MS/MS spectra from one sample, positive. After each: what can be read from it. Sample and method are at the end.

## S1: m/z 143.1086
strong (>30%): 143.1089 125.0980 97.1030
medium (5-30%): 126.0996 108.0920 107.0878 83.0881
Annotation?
Neutral losses: H2O to 125.0980, CH2O2 to 97.1030. No formula scored well. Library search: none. tR 200 s.

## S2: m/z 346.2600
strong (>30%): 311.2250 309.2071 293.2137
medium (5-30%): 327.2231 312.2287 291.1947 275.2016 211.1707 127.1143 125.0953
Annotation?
Ion formula probably C18H36NO5+. This scan alone may not settle the call. tR 227 s.

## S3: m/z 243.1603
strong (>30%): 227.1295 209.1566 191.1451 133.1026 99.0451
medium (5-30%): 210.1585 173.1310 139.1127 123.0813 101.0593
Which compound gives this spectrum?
Ion formula probably C13H23O4+. This scan alone may not settle the call. tR 218 s.

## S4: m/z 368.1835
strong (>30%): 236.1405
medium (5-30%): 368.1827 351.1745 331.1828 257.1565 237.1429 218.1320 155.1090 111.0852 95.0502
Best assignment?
Neutral losses: C5H8O4 to 236.1405. No formula scored well. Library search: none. tR 169 s.

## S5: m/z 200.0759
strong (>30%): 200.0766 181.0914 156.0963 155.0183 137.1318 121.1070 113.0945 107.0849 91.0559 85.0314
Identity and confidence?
Neutral losses: C2H7N to 155.0183. No formula scored well. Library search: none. tR 226 s.

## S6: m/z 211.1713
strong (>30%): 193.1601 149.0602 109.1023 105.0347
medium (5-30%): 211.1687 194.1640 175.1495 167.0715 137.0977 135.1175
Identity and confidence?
Neutral losses: H2O to 193.1601, 2 H2O to 175.1495. No formula scored well. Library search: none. tR 187 s.

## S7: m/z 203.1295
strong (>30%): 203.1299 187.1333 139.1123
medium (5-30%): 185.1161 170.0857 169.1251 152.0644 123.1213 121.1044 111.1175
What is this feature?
Neutral losses: CH2O2 + H2O to 139.1123. No formula scored well. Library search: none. tR 213 s.

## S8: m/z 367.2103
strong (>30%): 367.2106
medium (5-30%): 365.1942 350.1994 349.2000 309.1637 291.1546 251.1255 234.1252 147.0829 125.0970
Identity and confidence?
No formula scored well. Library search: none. tR 203 s.

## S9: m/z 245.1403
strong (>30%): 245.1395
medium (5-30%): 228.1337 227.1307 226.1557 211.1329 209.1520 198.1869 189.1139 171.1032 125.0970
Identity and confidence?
No formula scored well. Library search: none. tR 182 s.

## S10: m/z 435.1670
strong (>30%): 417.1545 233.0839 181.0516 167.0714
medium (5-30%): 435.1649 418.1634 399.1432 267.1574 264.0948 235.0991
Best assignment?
Neutral losses: H2O to 417.1545, 2 H2O to 399.1432. Ion formula probably C22H27O9+. This scan alone may not settle the call. tR 172 s.

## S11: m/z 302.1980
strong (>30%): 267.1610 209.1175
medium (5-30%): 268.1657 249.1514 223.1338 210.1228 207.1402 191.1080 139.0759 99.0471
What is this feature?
Ion formula probably C15H28NO5+. This scan alone may not settle the call. tR 190 s.

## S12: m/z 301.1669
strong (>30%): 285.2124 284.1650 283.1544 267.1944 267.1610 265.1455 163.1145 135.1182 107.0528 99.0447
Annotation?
Neutral losses: H2O to 283.1544, 2 H2O to 265.1455. Ion formula probably C15H25O6+. This scan alone may not settle the call. Much of the strong signal is not assigned to this ion. tR 210 s.

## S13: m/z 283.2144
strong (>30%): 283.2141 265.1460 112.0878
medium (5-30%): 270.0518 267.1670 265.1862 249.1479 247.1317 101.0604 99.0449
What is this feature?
No formula scored well. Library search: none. tR 171 s.

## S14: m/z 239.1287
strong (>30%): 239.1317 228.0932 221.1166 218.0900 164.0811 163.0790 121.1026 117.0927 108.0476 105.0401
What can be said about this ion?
Neutral losses: H2O to 221.1166. Ion formula probably C13H19O4+. This scan alone may not settle the call. Much of the strong signal is not assigned to this ion. tR 229 s.

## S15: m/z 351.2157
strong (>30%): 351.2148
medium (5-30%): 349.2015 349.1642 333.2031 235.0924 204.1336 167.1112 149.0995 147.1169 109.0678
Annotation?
Neutral losses: H2O to 333.2031. Ion formula probably C20H31O5+. This scan alone may not settle the call. tR 206 s.

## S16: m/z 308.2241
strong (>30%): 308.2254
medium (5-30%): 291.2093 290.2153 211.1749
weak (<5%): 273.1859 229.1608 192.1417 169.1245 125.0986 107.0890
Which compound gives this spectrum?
Neutral losses: H2O + NH3 to 273.1859. No formula scored well. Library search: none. tR 225 s.

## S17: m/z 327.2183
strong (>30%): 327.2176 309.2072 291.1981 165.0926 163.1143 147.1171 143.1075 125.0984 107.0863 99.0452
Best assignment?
Neutral losses: H2O to 309.2072. Ion formula probably C18H31O5+. This scan alone may not settle the call. tR 201 s.

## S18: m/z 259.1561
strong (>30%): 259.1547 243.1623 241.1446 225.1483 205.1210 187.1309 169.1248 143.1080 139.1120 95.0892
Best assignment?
Neutral losses: H2O to 241.1446. Ion formula probably C13H23O5+. This scan alone may not settle the call. Much of the strong signal is not assigned to this ion. tR 202 s.

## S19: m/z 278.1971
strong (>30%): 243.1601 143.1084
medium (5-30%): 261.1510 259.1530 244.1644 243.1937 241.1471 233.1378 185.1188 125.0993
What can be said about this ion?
Neutral losses: C2H7N to 233.1378. No formula scored well. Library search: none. tR 169 s.

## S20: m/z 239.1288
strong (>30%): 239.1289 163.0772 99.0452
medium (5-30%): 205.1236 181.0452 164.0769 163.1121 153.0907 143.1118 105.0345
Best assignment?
Ion formula probably C13H19O4+. This scan alone may not settle the call. Much of the strong signal is not assigned to this ion. tR 168 s.

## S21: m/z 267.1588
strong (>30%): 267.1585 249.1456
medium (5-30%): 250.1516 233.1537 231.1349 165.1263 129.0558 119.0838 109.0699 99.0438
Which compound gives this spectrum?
Assigned ions: 165.1263 C11H17O+, 99.0438 C5H7O2+. C15H23O4+; most likely C15H22O4 as [M+H]+. No structure assigned. tR 207 s.

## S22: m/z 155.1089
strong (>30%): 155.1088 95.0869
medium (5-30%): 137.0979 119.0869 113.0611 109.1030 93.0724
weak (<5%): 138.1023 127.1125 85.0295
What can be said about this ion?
Neutral losses: H2O to 137.0979, 2 H2O to 119.0869, CH2O2 to 109.1030, C2H4O2 to 95.0869. No formula scored well. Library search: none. tR 212 s.

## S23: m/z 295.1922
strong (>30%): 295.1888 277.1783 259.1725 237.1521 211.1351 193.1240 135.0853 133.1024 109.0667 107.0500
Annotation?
Ion formula probably C17H27O4+. This scan alone may not settle the call. tR 192 s.

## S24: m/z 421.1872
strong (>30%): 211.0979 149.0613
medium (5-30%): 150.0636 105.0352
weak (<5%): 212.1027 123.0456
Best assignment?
Composition C22H29O8+; not identified further. Another ion of the same compound would help confirm this. Much of the strong signal is not assigned to this ion. tR 199 s.

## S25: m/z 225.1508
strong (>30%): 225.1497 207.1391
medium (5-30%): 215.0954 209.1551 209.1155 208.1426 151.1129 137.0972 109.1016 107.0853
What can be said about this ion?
Neutral losses: H2O to 207.1391. Small ions: 109.1016 C8H13+. No formula scored well. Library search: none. tR 187 s.

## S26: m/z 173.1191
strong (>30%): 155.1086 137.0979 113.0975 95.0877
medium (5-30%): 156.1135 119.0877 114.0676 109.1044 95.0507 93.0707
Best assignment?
Neutral losses: H2O to 155.1086, 2 H2O to 137.0979, 3 H2O to 119.0877, C2H4O2 to 113.0975. No formula scored well. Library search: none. tR 209 s.

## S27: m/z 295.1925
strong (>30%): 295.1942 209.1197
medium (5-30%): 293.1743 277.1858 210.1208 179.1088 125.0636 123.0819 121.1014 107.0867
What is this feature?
Ion formula probably C17H27O4+. This scan alone may not settle the call. tR 230 s.

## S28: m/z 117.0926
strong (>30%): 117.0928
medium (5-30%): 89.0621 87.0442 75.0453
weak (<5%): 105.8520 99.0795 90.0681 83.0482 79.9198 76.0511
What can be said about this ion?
Neutral losses: C3H6 to 75.0453. Small ions: 87.0442 C4H7O2+. No formula scored well. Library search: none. tR 204 s.

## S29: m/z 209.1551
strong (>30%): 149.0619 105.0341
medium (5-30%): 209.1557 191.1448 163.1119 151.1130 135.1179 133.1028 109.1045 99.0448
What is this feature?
Composition C13H21O2+; not identified further. This scan alone may not settle the call. Much of the strong signal is not assigned to this ion. tR 218 s.

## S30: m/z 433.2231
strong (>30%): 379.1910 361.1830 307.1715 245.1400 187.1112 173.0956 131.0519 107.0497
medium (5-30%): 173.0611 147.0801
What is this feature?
Neutral losses: 3 H2O to 379.1910. Ion formula probably C24H33O7+. This scan alone may not settle the call. tR 219 s.

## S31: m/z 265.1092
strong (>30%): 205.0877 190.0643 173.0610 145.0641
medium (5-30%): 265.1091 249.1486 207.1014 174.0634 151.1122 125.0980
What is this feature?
Neutral losses: C2H4O2 to 205.0877. Ion formula probably C14H17O5+. This scan alone may not settle the call. tR 220 s.

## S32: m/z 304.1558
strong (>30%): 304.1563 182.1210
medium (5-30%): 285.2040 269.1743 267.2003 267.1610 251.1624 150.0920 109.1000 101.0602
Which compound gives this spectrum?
Small ions: 109.1000 C8H13+, 101.0602 C5H9O2+. No formula scored well. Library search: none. tR 177 s.

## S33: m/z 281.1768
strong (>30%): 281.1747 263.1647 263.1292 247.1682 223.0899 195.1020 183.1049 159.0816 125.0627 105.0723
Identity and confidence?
Neutral losses: H2O to 263.1647. Ion formula probably C16H25O4+. This scan alone may not settle the call. Much of the strong signal is not assigned to this ion. tR 232 s.

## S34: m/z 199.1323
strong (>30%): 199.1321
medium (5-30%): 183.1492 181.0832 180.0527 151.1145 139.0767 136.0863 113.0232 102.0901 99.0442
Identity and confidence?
Ion formula probably C11H19O3+. The call may need more than this one scan. tR 193 s.

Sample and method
Organism: Homo sapiens
MS platform: maXis
Preparation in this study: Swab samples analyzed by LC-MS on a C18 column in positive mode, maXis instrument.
Material: skin swab, chest
Method: C18 column, positive mode, maXis
Dataset: Surferbiome London
Keywords: surferbiome, american gut
